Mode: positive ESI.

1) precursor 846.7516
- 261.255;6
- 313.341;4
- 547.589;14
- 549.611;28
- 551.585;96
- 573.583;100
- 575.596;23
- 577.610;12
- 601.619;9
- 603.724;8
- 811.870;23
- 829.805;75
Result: Ion formula C53H100NO6+; adduct and structure open. A better scan would help confirm this. Eluted at 1650 s.

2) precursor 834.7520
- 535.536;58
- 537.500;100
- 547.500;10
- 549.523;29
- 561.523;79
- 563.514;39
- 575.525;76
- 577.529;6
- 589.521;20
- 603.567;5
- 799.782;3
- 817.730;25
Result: Ion formula C52H100NO6+; adduct and structure open. A better scan would help confirm this. Eluted at 1651 s.

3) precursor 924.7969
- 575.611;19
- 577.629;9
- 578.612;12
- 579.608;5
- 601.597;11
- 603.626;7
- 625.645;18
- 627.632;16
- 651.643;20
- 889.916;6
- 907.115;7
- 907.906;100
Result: Ion formula C59H106NO6+; adduct and structure open. A better scan would help confirm this. Much of the strong signal is not assigned to this ion. Eluted at 1653 s.

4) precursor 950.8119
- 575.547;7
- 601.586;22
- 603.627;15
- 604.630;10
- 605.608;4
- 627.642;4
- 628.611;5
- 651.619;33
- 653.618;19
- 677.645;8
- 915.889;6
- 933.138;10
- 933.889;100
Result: Ion formula probably C61H108NO6+. A better scan would help confirm this. Much of the strong signal is not assigned to this ion. Eluted at 1656 s.

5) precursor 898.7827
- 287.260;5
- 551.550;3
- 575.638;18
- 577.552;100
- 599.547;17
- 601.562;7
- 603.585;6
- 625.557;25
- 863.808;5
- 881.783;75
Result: Ion formula probably C57H104NO6+. Eluted at 1658 s.

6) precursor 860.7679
- 537.559;4 = C36H73O2+
- 561.597;73 = C39H77O+
- 563.563;94
- 565.597;16
- 573.579;16
- 575.599;47
- 577.616;13
- 587.606;65
- 589.626;13 = C41H81O+
- 601.640;76
- 603.596;73
- 825.859;18
- 842.942;3
- 843.880;100
Result: Ion formula probably C54H102NO6+. Eluted at 1660 s.

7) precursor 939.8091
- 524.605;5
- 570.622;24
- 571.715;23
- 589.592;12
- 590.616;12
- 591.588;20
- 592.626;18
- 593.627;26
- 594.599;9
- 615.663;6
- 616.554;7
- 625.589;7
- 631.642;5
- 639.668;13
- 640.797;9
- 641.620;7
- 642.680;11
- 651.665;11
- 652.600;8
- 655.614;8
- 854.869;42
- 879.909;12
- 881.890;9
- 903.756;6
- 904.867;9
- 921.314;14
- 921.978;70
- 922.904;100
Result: Ion formula probably C59H107N2O6+. Another ion of the same compound would help confirm this. Eluted at 1661 s.

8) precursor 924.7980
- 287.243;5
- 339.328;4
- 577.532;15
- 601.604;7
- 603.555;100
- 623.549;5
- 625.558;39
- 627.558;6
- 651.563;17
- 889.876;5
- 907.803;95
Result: Ion formula probably C59H106NO6+. Eluted at 1662 s.

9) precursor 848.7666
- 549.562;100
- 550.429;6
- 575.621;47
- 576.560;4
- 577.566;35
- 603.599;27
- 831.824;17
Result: Ion formula probably C53H102NO6+. A better scan would help confirm this. Eluted at 1663 s.

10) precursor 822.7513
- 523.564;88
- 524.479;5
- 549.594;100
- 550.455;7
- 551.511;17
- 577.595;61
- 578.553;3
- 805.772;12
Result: Ion formula C51H100NO6+; adduct and structure open. A better scan would help confirm this. Eluted at 1663 s.

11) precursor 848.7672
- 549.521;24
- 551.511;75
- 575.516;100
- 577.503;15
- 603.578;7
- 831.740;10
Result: Ion formula C53H102NO6+; adduct and structure open. Eluted at 1672 s.

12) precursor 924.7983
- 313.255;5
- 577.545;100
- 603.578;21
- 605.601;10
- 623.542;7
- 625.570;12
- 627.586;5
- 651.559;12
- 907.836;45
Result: Ion formula probably C59H106NO6+. Eluted at 1672 s.

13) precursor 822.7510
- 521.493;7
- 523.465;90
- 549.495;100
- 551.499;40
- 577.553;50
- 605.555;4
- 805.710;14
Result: Ion formula C51H100NO6+; adduct and structure open. Eluted at 1673 s.

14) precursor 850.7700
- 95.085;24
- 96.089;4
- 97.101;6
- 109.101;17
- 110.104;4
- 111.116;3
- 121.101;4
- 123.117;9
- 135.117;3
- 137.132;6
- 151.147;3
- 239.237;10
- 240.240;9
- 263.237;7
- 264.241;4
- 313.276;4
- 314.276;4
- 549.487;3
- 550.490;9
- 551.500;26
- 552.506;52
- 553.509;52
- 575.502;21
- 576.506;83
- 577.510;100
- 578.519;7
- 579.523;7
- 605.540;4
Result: Ion formula probably C53H102NO6+. What was isolated is the M+2 isotope of that ion. Eluted at 1674 s.

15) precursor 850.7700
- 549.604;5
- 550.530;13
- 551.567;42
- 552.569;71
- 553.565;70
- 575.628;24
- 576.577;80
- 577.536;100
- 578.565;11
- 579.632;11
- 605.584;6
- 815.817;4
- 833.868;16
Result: Ion formula probably C53H102NO6+. What was isolated is the M+2 isotope of that ion. Eluted at 1674 s.

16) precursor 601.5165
- 91.054;5 = C7H7+
- 93.069;15 = C7H9+
- 95.085;58 = C7H11+
- 97.101;19 = C7H13+
- 105.069;5 = C8H9+
- 107.085;16 = C8H11+
- 109.101;39 = C8H13+
- 111.117;9 = C8H15+
- 119.085;6 = C9H11+
- 121.101;31 = C9H13+
- 123.117;23 = C9H15+
- 133.101;10 = C10H13+
- 135.117;30 = C10H15+
- 137.132;11 = C10H17+
- 147.117;8 = C11H15+
- 149.132;16 = C11H17+
- 151.148;6 = C11H19+
- 161.132;9 = C12H17+
- 163.148;11 = C12H19+
- 175.148;7 = C13H19+
- 177.164;4 = C13H21+
- 245.226;8 = C18H29+
- 247.242;9 = C18H31+
- 263.237;19 = C18H31O+
- 265.252;15 = C18H33O+
- 527.482;5 = C36H63O2+ (loss of C3H6O2)
- 545.492;7 = C36H65O3+ (loss of C3H4O)
- 601.518;100 = C39H69O4+ (precursor)
Result: Ion formula probably C39H69O4+. Eluted at 1677 s.

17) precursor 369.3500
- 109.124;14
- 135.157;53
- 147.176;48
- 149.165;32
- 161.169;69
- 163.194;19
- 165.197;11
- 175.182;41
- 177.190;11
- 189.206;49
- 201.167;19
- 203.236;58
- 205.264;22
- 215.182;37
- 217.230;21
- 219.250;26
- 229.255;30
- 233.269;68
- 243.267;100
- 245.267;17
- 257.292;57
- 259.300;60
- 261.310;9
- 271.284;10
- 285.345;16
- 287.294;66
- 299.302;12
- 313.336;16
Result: Ion formula C27H45+; adduct and structure open. A better scan would help confirm this. Much of the strong signal is not assigned to this ion. Eluted at 1678 s.

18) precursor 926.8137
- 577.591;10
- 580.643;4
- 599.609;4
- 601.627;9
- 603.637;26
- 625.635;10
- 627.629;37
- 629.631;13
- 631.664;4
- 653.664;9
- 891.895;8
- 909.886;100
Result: Ion formula probably C59H108NO6+. Much of the strong signal is not assigned to this ion. Eluted at 1679 s.

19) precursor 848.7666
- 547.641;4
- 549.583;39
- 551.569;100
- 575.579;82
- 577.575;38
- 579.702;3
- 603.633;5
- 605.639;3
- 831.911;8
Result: Ion formula probably C53H102NO6+. A better scan would help confirm this. Eluted at 1681 s.

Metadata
Instrument: LTQ Velos ETD
Run type: pooled QC
Method: LC-MS/MS lipidomics, positive mode
Study: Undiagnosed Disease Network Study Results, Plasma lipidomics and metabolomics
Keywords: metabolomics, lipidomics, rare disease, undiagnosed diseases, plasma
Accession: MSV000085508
